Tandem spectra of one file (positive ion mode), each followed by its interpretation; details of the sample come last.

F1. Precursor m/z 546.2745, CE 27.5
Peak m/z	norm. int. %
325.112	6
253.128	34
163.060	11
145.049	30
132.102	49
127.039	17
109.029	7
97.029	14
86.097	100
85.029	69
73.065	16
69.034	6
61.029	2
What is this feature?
Formula candidates: C22H44NO14+ 0.75. Assuming C22H44NO14+: main product ions: 325.112 C12H21O10+, 253.128 C10H21O7+, 163.060 C6H11O5+, 145.049 C6H9O4+, 127.039 C6H7O3+, 109.029 C6H5O2+, 97.029 C5H5O2+, 85.029 C4H5O2+, 73.065 C4H9O+, 69.034 C4H5O+.

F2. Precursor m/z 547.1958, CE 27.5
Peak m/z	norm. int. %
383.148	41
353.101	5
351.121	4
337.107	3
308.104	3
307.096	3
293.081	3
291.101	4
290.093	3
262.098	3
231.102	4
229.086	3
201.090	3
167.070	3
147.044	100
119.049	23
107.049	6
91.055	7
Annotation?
C31H31O9+; most likely C31H30O9 as [M+H]+. No structure assigned. Estimated probability 0.73.
Fragment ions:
- 91.055 C7H7+
- 107.049 C7H7O+
- 119.049 C8H7O+
- 147.044 C9H7O2+
- 231.102 C14H15O3+
- 291.101 C19H15O3+
- 351.121 C21H19O5+
- 353.101 C20H17O6+
- 383.148 C22H23O6+

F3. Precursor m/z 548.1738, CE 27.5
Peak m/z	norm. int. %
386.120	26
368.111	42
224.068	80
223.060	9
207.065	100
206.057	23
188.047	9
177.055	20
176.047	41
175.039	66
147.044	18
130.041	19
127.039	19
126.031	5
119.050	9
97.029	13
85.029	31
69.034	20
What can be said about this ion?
Losses from the precursor: C6H10O5 to 386.120, C6H12O6 to 368.111, C12H20O10 to 224.068. Low-mass fragments fit 127.039 C6H7O3+, 97.029 C5H5O2+, 85.029 C4H5O2+, 69.034 C4H5O+. Formula candidates: C24H31NNaO12+ 0.34; C26H30NO12+ 0.09.

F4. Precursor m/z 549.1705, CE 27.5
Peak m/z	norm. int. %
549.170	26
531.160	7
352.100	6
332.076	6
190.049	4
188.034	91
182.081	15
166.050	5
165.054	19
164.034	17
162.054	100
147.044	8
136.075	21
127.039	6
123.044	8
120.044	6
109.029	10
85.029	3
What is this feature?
Ion formula probably C25H29N2O12+. Estimated probability 0.85.
Fragment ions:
- 109.029 C6H5O2+
- 120.044 C7H6NO+
- 123.044 C7H7O2+
- 127.039 C6H7O3+
- 136.075 C8H10NO+
- 147.044 C9H7O2+
- 162.054 C9H8NO2+
- 164.034 C8H6NO3+
- 165.054 C9H9O3+
- 166.050 C8H8NO3+
- 182.081 C9H12NO3+
- 188.034 C10H6NO3+
- 332.076 C16H14NO7+
- 531.160 C25H27N2O11+
- 549.170 C25H29N2O12+ precursor

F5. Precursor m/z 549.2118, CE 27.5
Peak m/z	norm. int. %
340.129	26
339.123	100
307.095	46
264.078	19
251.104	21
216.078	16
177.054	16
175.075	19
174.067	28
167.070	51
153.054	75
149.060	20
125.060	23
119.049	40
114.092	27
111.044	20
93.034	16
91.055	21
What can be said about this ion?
Ion formula probably C31H33O9+. Estimated probability 0.74.
Fragment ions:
- 91.055 C7H7+
- 93.034 C6H5O+
- 111.044 C6H7O2+
- 119.049 C8H7O+
- 125.060 C7H9O2+
- 149.060 C9H9O2+
- 153.054 C8H9O3+
- 167.070 C9H11O3+
- 174.067 C11H10O2+•
- 175.075 C11H11O2+
- 177.054 C10H9O3+
- 216.078 C13H12O3+•
- 264.078 C17H12O3+•
- 339.123 C20H19O5+

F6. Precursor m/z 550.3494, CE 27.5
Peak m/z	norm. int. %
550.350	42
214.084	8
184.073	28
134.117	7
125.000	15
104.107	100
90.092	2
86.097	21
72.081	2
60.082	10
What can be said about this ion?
A weak lead: LPC 19:2;O, C27H52NO8P, [M+H]+. Estimated probability 0.60.
Fragment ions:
- 60.082 C3H10N+
- 86.097 C5H12N+
- 104.107 C5H14NO+
- 125.000 C2H6O4P+
- 134.117 C6H16NO2+
- 184.073 C5H15NO4P+
- 214.084 C6H17NO5P+
- 550.350 C27H53NO8P+ precursor

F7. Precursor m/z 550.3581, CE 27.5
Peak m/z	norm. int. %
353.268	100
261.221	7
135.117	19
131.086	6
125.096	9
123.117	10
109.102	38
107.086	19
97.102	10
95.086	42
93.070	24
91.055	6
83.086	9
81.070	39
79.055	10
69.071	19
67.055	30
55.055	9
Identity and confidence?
A weak lead: MGMG 18:2;O, C27H48O10, [M+NH4]+. Estimated probability 0.61.
Fragment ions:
- 55.055 C4H7+
- 67.055 C5H7+
- 69.071 C5H9+
- 79.055 C6H7+
- 81.070 C6H9+
- 83.086 C6H11+
- 91.055 C7H7+
- 93.070 C7H9+
- 95.086 C7H11+
- 97.102 C7H13+
- 107.086 C8H11+
- 109.102 C8H13+
- 123.117 C9H15+
- 125.096 C8H13O+
- 131.086 C10H11+
- 135.117 C10H15+
- 261.221 C18H29O+
- 353.268 C21H37O4+

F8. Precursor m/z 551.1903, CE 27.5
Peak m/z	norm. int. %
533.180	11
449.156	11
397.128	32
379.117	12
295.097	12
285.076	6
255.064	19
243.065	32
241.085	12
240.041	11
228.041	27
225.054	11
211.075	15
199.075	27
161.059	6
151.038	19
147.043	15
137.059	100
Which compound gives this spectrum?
Ion formula probably C30H31O10+. Estimated probability 0.78.
Fragment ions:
- 137.059 C8H9O2+
- 147.043 C9H7O2+
- 151.038 C8H7O3+
- 161.059 C10H9O2+
- 199.075 C13H11O2+
- 211.075 C14H11O2+
- 225.054 C14H9O3+
- 241.085 C15H13O3+
- 243.065 C14H11O4+
- 285.076 C16H13O5+
- 295.097 C18H15O4+
- 379.117 C22H19O6+
- 397.128 C22H21O7+
- 533.180 C30H29O9+

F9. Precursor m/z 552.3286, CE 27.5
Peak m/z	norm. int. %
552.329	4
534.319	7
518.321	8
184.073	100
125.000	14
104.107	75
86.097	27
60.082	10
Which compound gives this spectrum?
A weak lead: LPC 18:2;O2, C26H50NO9P, [M+H]+. Estimated probability 0.91.
Fragment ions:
- 60.082 C3H10N+
- 86.097 C5H12N+
- 104.107 C5H14NO+
- 125.000 C2H6O4P+
- 184.073 C5H15NO4P+
- 534.319 C26H49NO8P+
- 552.329 C26H51NO9P+ precursor

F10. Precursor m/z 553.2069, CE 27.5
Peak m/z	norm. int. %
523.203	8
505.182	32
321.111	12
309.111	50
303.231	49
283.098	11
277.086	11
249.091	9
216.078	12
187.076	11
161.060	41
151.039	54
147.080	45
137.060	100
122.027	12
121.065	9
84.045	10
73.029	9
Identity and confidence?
Ion formula probably C30H33O10+. Estimated probability 0.57.
Fragment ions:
- 73.029 C3H5O2+
- 121.065 C8H9O+
- 137.060 C8H9O2+
- 147.080 C10H11O+
- 151.039 C8H7O3+
- 161.060 C10H9O2+
- 187.076 C12H11O2+
- 216.078 C13H12O3+•
- 249.091 C17H13O2+
- 277.086 C18H13O3+
- 283.098 C17H15O4+

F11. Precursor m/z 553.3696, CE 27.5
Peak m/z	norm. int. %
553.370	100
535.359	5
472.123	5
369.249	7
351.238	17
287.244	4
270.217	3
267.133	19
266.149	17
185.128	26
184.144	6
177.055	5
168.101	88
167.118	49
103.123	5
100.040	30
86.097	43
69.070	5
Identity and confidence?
C27H49N6O6+; most likely C27H48N6O6 as [M+H]+. No structure assigned. Estimated probability 0.78.
Fragment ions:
- 69.070 C5H9+
- 86.097 C5H12N+
- 100.040 C4H6NO2+
- 103.123 C5H15N2+
- 167.118 C9H15N2O+
- 168.101 C9H14NO2+
- 177.055 C10H9O3+
- 184.144 C9H18N3O+
- 185.128 C9H17N2O2+
- 266.149 C11H18N6O2+•
- 267.133 C13H19N2O4+
- 287.244 C14H31N4O2+
- 351.238 C18H31N4O3+
- 369.249 C18H33N4O4+
- 535.359 C27H47N6O5+
- 553.370 C27H49N6O6+ precursor

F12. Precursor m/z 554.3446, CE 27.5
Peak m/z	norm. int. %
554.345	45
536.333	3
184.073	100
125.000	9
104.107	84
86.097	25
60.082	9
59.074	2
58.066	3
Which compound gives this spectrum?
A weak lead: PC 18:0;O, C26H52NO9P, [M+H]+. Estimated probability 0.93.
Fragment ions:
- 60.082 C3H10N+
- 86.097 C5H12N+
- 104.107 C5H14NO+
- 125.000 C2H6O4P+
- 184.073 C5H15NO4P+
- 554.345 C26H53NO9P+ precursor

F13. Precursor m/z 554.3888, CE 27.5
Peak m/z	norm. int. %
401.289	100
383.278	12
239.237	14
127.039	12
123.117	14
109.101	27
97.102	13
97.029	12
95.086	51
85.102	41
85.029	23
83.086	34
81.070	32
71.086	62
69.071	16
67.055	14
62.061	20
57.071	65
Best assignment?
Low-mass fragments fit 127.039 C6H7O3+, 123.117 C9H15+, 109.101 C8H13+, 97.102 C7H13+, 97.029 C5H5O2+, 95.086 C7H11+, 85.102 C6H13+, 85.029 C4H5O2+, 83.086 C6H11+, 81.070 C6H9+, 71.086 C5H11+, 69.071 C5H9+, 67.055 C5H7+, 62.061 C2H8NO+.

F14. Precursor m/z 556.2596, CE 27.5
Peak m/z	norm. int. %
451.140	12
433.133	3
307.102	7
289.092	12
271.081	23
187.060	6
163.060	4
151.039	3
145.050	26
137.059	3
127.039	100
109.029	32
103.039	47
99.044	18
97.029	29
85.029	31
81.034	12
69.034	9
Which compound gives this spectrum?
Ion formula probably C23H42NO14+. Estimated probability 0.51.
Fragment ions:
- 69.034 C4H5O+
- 81.034 C5H5O+
- 85.029 C4H5O2+
- 97.029 C5H5O2+
- 99.044 C5H7O2+
- 103.039 C4H7O3+
- 109.029 C6H5O2+
- 127.039 C6H7O3+
- 145.050 C6H9O4+
- 187.060 C8H11O5+
- 271.081 C12H15O7+
- 289.092 C12H17O8+
- 307.102 C12H19O9+

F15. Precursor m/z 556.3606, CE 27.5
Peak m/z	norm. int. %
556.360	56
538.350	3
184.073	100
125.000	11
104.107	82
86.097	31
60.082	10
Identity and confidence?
A weak lead: LPC 18:0;O2, C26H54NO9P, [M+H]+. Estimated probability 0.79.
Fragment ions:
- 60.082 C3H10N+
- 86.097 C5H12N+
- 104.107 C5H14NO+
- 125.000 C2H6O4P+
- 184.073 C5H15NO4P+
- 556.360 C26H55NO9P+ precursor

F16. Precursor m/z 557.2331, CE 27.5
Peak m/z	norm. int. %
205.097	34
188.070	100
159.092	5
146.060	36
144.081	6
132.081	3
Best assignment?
Formula candidates: C25H37N2O12+ 0.58. Assuming C25H37N2O12+: peaks explained: 205.097 C11H13N2O2+, 188.070 C11H10NO2+, 159.092 C10H11N2+, 146.060 C9H8NO+, 144.081 C10H10N+.

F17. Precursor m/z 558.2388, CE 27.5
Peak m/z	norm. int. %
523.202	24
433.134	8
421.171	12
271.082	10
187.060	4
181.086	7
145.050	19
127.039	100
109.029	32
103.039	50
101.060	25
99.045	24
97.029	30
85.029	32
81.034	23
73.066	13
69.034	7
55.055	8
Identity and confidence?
C22H40NO15+; most likely C22H36O15 as [M+NH4]+. No structure assigned. Estimated probability 0.72.
Fragment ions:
- 55.055 C4H7+
- 69.034 C4H5O+
- 73.066 C4H9O+
- 81.034 C5H5O+
- 85.029 C4H5O2+
- 97.029 C5H5O2+
- 99.045 C5H7O2+
- 101.060 C5H9O2+
- 103.039 C4H7O3+
- 109.029 C6H5O2+
- 127.039 C6H7O3+
- 145.050 C6H9O4+
- 181.086 C10H13O3+
- 271.082 C12H15O7+
- 421.171 C18H29O11+
- 523.202 C22H35O14+
Structure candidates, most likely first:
- CCOC1OC(CO)C(OC2OC(C)C(O)C(O)C2O)C(OC2OC(CO)C(O)C(O)C2O)C1NC(C)=O as [M+H]+: 14%
- COC1C(CO)OC(OC2C(O)C(CO)OC(O)C2NC(C)=O)C(OC2OC(C)C(O)C(O)C2OC)C1O as [M+H]+: 11%
- C#COC1C(O)C(OC2C(COC3OC(CO)C(O)C(O)C3O)OC(C)C(O)C2O)OC(CO)C1OC as [M+NH4]+: 8%
- C#COCC1OC(OCC2OC(C)C(O)C(O)C2OC2OC(CO)C(OC)C(O)C2O)C(O)C(O)C1O as [M+NH4]+: 7%
- COCC1OC(OC2C(NC(C)=O)C(O)OC(CO)C2OC2OC(C)C(O)C(O)C2O)C(O)C(O)C1OC as [M+H]+: 6%
- not listed: 54%

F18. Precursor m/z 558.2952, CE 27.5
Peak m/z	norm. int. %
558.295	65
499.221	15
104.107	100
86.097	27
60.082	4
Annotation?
A weak lead: LPC 18:2, C26H50NO7P, [M+K]+. Estimated probability 0.58.
Fragment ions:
- 60.082 C3H10N+
- 86.097 C5H12N+
- 104.107 C5H14NO+
- 499.221 C23H41KO7P+
- 558.295 C26H50KNO7P+ precursor

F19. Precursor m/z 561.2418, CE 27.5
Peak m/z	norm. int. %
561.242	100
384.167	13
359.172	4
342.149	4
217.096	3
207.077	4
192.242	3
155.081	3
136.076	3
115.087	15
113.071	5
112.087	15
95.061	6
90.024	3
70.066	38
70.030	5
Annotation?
Low-mass fragments fit 136.076 C8H10NO+, 115.087 C5H11N2O+, 113.071 C5H9N2O+, 95.061 C5H7N2+, 70.030 C3H4NO+.

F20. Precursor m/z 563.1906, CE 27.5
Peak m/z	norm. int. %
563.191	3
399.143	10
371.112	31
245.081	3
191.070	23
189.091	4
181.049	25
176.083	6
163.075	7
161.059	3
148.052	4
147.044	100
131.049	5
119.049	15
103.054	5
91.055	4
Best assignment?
Ion formula probably C31H31O10+. Estimated probability 0.83.
Fragment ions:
- 103.054 C8H7+
- 119.049 C8H7O+
- 131.049 C9H7O+
- 147.044 C9H7O2+
- 163.075 C10H11O2+
- 181.049 C9H9O4+
- 189.091 C12H13O2+
- 191.070 C11H11O3+
- 371.112 C20H19O7+
- 399.143 C22H23O7+
- 563.191 C31H31O10+ precursor

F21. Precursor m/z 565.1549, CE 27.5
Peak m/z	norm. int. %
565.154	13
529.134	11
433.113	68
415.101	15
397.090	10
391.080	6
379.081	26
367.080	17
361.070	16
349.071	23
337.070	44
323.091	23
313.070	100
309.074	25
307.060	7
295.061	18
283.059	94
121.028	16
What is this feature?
Ion formula probably C26H29O14+. The call may need more than this one scan. Estimated probability 0.76.
Fragment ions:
- 121.028 C7H5O2+
- 283.059 C16H11O5+
- 295.061 C17H11O5+
- 307.060 C18H11O5+
- 313.070 C17H13O6+
- 323.091 C19H15O5+
- 337.070 C19H13O6+
- 367.080 C20H15O7+
- 415.101 C21H19O9+
- 433.113 C21H21O10+
- 529.134 C26H25O12+
- 565.154 C26H29O14+ precursor

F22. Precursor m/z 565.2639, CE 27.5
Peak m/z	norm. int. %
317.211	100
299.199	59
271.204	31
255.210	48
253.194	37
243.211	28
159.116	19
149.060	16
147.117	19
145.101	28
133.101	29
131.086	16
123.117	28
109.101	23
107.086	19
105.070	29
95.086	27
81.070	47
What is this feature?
C29H41O11+; most likely C29H40O11 as [M+H]+. No structure assigned. Estimated probability 0.82.
Fragment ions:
- 81.070 C6H9+
- 95.086 C7H11+
- 105.070 C8H9+
- 107.086 C8H11+
- 109.101 C8H13+
- 123.117 C9H15+
- 131.086 C10H11+
- 133.101 C10H13+
- 145.101 C11H13+
- 147.117 C11H15+
- 149.060 C9H9O2+
- 159.116 C12H15+
- 243.211 C18H27+
- 253.194 C19H25+
- 255.210 C19H27+
- 317.211 C20H29O3+

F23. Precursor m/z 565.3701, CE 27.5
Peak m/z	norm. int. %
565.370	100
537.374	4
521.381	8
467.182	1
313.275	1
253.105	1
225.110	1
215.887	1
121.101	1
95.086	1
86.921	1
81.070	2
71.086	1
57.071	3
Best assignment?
Losses from the precursor: CO to 537.374, CO2 to 521.381. Low-mass fragments fit 121.101 C9H13+, 95.086 C7H11+, 81.070 C6H9+, 71.086 C5H11+, 57.071 C4H9+. Formula candidates: C30H54NaO8+ 0.47; C36H53O3S+ 0.18.

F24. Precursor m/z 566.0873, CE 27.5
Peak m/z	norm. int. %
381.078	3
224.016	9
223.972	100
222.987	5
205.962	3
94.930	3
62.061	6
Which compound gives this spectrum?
Reads as inorganic or metal-containing ion. Estimated probability 0.65.

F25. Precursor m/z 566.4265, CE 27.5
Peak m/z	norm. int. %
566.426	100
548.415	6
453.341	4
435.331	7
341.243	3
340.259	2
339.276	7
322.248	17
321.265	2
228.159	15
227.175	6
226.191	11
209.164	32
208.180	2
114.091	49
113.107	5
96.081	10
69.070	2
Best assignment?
[M+H]+ of C30H55N5O5; best candidate, uncertain: O=C1CCCCCNC(=O)CCCCCNC(=O)CCCCCNC(=O)CCCCCNC(=O)CCCCCN1. Estimated probability 0.58.
Fragment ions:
- 69.070 C5H9+
- 96.081 C6H10N+
- 113.107 C6H13N2+
- 114.091 C6H12NO+
- 209.164 C12H21N2O+
- 226.191 C12H24N3O+
- 227.175 C12H23N2O2+
- 228.159 C12H22NO3+
- 322.248 C18H32N3O2+
- 339.276 C18H35N4O2+
- 340.259 C18H34N3O3+
- 341.243 C18H33N2O4+
- 566.426 C30H56N5O5+ precursor
Structure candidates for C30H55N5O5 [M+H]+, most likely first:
- O=C1CCCCCNC(=O)CCCCCNC(=O)CCCCCNC(=O)CCCCCNC(=O)CCCCCN1: 58%
- not listed: 42%

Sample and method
Organism listed for the study: Oryza sativa
MS platform: Q Exactive
Dataset: Reference metabolome of Oryza sativa, several tissues, redundant spectra removed
